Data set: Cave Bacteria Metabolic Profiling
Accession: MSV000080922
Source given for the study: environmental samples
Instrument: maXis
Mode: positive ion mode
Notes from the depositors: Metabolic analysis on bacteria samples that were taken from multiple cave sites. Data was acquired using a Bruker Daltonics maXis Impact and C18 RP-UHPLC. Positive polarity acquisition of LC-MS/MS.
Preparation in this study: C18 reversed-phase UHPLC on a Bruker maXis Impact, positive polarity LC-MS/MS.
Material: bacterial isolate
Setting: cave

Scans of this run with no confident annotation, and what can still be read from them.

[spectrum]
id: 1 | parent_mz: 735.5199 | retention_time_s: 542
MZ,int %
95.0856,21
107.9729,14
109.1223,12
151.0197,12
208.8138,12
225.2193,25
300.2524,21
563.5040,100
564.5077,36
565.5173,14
Tentative composition C39H76O10P+.
Fragment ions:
m/z 95.0856 C7H11+
m/z 225.2193 C15H29O+
m/z 563.5040 C36H67O4+ loss of C3H9O6P

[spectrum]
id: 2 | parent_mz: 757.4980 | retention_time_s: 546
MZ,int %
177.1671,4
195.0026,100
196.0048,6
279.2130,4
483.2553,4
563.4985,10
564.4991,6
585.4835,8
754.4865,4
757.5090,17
Tentative composition C39H75NaO10P+.
Fragment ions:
m/z 195.0026 C3H9NaO6P+
m/z 279.2130 C21H27+

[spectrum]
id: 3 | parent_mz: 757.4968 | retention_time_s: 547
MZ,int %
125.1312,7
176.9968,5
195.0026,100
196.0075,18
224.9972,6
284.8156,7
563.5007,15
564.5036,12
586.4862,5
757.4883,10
Likely formula C39H75O10P ([M+Na]+, ion C39H75NaO10P+).
Fragment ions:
m/z 125.1312 C9H17+
m/z 195.0026 C3H9NaO6P+
m/z 224.9972 C9H6O5P+

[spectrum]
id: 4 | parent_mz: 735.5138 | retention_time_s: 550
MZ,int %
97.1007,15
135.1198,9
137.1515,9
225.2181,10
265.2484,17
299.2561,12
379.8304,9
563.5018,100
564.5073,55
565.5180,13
Likely formula C39H75O10P ([M+H]+, ion C39H76O10P+). Class: Glycerophospholipids.
Fragment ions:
m/z 97.1007 C7H13+
m/z 299.2561 C18H35O3+

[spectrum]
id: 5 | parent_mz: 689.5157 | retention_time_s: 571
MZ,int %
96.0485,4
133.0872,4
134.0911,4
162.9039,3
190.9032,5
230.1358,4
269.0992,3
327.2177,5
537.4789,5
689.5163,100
Tentative composition C38H74O8P+. This scan alone may not settle the call.

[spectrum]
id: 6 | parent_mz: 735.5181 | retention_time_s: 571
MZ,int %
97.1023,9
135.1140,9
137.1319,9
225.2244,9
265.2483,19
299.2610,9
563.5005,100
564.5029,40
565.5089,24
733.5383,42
Tentative composition C39H76O10P+.
Fragment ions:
m/z 97.1023 C7H13+
m/z 137.1319 C10H17+
m/z 299.2610 C18H35O3+

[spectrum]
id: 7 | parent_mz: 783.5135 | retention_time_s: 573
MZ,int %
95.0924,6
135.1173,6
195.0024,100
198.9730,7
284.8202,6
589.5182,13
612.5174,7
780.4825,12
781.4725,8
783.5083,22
Tentative composition C41H77NaO10P+.
Fragment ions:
m/z 135.1173 C10H15+
m/z 195.0024 C3H9NaO6P+
m/z 783.5083 C41H77NaO10P+ (precursor)

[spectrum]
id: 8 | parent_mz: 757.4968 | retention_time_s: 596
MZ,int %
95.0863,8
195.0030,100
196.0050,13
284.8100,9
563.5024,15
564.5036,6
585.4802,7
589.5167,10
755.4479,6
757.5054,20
Tentative composition C39H75NaO10P+.
Fragment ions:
m/z 95.0863 C7H11+
m/z 195.0030 C3H9NaO6P+
m/z 757.5054 C39H75NaO10P+ (precursor)

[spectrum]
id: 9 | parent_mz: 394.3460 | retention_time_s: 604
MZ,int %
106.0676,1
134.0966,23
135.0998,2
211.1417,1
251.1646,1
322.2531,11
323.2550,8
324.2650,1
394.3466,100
Likely DODPA, CC(C)(C)CC(C)(C)c1ccc(Nc2ccc(C(C)(C)CC(C)(C)C)cc2)cc1 (C28H43N, [M+H]+). Class: Benzene and substituted derivatives.
Ranked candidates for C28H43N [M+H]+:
71% DODPA, CC(C)(C)CC(C)(C)c1ccc(Nc2ccc(C(C)(C)CC(C)(C)C)cc2)cc1
12% CCCCCC(C)(C)c1ccc(Nc2ccc(C(C)(C)CCCCC)cc2)cc1
4% CCC(C)(C)C(C)(C)c1ccc(Nc2ccc(C(C)(C)C(C)(C)CC)cc2)cc1
13% something else
Fragment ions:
m/z 134.0966 C9H12N+
m/z 322.2531 C23H32N+ loss of C5H12
m/z 394.3466 C28H44N+ (precursor)
